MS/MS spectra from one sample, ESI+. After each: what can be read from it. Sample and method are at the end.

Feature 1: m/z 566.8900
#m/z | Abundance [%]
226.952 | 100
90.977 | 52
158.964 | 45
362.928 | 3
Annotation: Reads as inorganic or metal-containing ion. (p = 0.80). Retention time: 17 s.

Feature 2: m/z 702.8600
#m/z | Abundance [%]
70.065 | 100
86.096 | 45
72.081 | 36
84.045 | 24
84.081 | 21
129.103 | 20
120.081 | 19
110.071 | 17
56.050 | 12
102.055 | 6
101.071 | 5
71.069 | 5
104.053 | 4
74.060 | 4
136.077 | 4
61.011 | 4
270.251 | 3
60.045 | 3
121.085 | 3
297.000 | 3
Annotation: Fragments with one fitting formula: 129.103 C6H13N2O+, 120.081 C8H10N+, 102.055 C4H8NO2+, 101.071 C4H9N2O+, 86.096 C5H12N+, 84.081 C5H10N+, 84.045 C4H6NO+, 72.081 C4H10N+, 70.065 C4H8N+, 56.050 C3H6N+. Often a marker: 120.081 (phenylalanine immonium), 86.096 (leucine or isoleucine immonium), 84.081 (lysine or pipecolate immonium); isomers are possible. No formula scored well. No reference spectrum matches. Retention time: 18 s.

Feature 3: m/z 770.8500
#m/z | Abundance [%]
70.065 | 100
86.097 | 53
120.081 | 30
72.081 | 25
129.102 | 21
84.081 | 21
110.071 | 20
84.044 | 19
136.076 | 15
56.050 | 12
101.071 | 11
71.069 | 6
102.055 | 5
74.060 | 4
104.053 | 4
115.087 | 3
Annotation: Fragments with one fitting formula: 120.081 C8H10N+, 101.071 C4H9N2O+, 86.097 C5H12N+, 84.081 C5H10N+, 84.044 C4H6NO+, 72.081 C4H10N+, 70.065 C4H8N+, 56.050 C3H6N+. Often a marker: 120.081 (phenylalanine immonium), 86.097 (leucine or isoleucine immonium), 84.081 (lysine or pipecolate immonium); isomers are possible. No formula scored well. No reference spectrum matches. Retention time: 18 s.

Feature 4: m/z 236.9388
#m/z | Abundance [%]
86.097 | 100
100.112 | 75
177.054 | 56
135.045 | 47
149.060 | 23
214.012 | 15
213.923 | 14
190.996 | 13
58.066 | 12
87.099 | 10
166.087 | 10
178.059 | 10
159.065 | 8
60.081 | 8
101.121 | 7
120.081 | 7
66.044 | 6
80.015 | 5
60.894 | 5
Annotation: Reads as inorganic or metal-containing ion. A better scan would help confirm this. (p = 0.75). Retention time: 18 s.

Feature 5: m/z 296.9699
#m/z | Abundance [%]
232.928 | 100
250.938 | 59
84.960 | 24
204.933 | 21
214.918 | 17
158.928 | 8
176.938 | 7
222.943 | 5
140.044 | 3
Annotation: Reads as inorganic or metal-containing ion. (p = 0.80). Retention time: 98 s.

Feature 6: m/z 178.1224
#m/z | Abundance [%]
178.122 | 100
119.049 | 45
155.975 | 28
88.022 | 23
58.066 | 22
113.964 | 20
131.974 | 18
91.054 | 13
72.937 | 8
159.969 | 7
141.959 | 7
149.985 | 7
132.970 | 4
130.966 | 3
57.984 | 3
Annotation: The ion is C11H16NO+. Retention time: 118 s.

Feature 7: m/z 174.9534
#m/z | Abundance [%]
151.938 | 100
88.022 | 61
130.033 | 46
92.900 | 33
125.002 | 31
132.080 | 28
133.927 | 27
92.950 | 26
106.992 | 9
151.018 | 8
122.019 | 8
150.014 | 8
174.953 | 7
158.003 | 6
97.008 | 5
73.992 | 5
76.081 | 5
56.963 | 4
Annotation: Reads as inorganic or metal-containing ion. (p = 0.80). Retention time: 229 s.

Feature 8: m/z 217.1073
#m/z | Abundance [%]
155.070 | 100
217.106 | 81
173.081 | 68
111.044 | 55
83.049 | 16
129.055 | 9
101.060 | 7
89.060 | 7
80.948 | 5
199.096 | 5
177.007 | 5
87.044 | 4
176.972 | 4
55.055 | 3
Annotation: Tentatively Lactone G (AA-DEG), O=C1CCCCC(=O)OCCOCCO1 (C10H16O5, [M+H]+). (p = 0.61). Retention time: 248 s.
Assigned peaks: m/z 83.049 C5H7O+ (loss of C5H10O4); m/z 87.044 C4H7O2+ (loss of C6H10O3); m/z 89.060 C4H9O2+ (loss of C6H8O3); m/z 101.060 C5H9O2+ (loss of C5H8O3); m/z 111.044 C6H7O2+ (loss of C4H10O3); m/z 129.055 C6H9O3+ (loss of C4H8O2); m/z 155.070 C8H11O3+ (loss of C2H6O2); m/z 173.081 C8H13O4+ (loss of C2H4O); m/z 199.096 C10H15O4+ (loss of H2O); m/z 217.106 precursor
Ranked candidates for C10H16O5 [M+H]+: Lactone G (AA-DEG), O=C1CCCCC(=O)OCCOCCO1 (61%); none of these (39%)

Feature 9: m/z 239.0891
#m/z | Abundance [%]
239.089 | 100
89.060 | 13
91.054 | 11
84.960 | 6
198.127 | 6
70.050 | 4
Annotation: Tentatively Lactone G (AA-DEG), O=C1CCCCC(=O)OCCOCCO1 (C10H16O5, [M+Na]+). This ion alone may not settle the call. (p = 0.58). Retention time: 248 s.
Assigned peaks: m/z 89.060 C4H9O2+ (loss of C6H7NaO3); m/z 91.054 C7H7+ (loss of C3H9NaO5); m/z 239.089 precursor

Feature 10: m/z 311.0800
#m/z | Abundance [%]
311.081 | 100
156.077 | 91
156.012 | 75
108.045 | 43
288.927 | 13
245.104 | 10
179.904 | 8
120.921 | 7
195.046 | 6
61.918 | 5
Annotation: Likely Sulfadimethoxine, COc1cc(NS(=O)(=O)c2ccc(N)cc2)nc(OC)n1 (C12H14N4O4S, [M+H]+). Likely class: Benzene and substituted derivatives. (p = 0.75). Retention time: 294 s.
Assigned peaks: m/z 108.045 C6H6NO+; m/z 156.012 C6H6NO2S+ from *S(=O)(=O)c1ccc(N)cc1; m/z 156.077 C6H10N3O2+ from *Nc1cc(OC)nc(OC)n1; m/z 245.104 C12H13N4O2+ (loss of H2O2S); m/z 311.081 precursor
Ranked candidates for C12H14N4O4S [M+H]+: Sulfadimethoxine, COc1cc(NS(=O)(=O)c2ccc(N)cc2)nc(OC)n1 (75%); sulphamoprine, COc1cc(OC)nc(NS(=O)(=O)c2ccc(N)cc2)n1 (9%); Sulfadoxine, COc1ncnc(NS(=O)(=O)c2ccc(N)cc2)c1OC (5%); none of these (11%)

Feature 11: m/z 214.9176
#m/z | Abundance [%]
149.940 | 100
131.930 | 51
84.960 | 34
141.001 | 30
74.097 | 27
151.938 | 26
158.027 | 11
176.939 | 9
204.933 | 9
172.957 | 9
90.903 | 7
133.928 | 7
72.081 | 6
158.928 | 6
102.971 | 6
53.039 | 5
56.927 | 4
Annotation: Reads as inorganic or metal-containing ion. (p = 0.80). Retention time: 302 s.

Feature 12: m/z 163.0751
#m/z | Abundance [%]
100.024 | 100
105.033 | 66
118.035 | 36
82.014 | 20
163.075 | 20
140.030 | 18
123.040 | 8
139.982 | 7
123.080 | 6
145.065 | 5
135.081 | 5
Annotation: The ion is C10H11O2+. Retention time: 327 s.

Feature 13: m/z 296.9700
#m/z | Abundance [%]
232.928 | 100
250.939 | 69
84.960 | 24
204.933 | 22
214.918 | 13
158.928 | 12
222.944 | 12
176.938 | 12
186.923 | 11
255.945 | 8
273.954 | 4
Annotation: Reads as inorganic or metal-containing ion. (p = 0.80). Retention time: 335 s.

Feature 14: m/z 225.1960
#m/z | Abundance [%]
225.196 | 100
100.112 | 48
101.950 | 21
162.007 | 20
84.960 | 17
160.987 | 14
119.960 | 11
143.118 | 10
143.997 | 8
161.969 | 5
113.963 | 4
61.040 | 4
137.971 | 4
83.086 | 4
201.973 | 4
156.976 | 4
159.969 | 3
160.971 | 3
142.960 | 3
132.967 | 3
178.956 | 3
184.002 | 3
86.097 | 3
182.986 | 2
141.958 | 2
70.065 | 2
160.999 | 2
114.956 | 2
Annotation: Tentatively Dicyclohexylurea, O=C(NC1CCCCC1)NC1CCCCC1 or a related isomer (C13H24N2O, [M+H]+). Retention time: 360 s.

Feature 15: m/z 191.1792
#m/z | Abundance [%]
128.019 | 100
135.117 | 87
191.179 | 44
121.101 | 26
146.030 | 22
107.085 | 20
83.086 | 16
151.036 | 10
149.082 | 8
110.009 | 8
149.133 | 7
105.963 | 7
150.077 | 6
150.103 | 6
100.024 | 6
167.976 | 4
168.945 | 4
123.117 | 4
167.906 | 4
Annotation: Ion formula probably C14H23+. (p = 0.81). Retention time: 382 s.
Assigned peaks: m/z 83.086 C6H11+ (loss of C8H12); m/z 107.085 C8H11+ (loss of C6H12); m/z 121.101 C9H13+ (loss of C5H10); m/z 123.117 C9H15+ (loss of C5H8); m/z 135.117 C10H15+ (loss of C4H8); m/z 149.133 C11H17+ (loss of C3H6); m/z 191.179 precursor

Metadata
Acquired on: Q Exactive
Sample: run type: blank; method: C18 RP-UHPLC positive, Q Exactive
Project: cheese cultures - Jan 2018
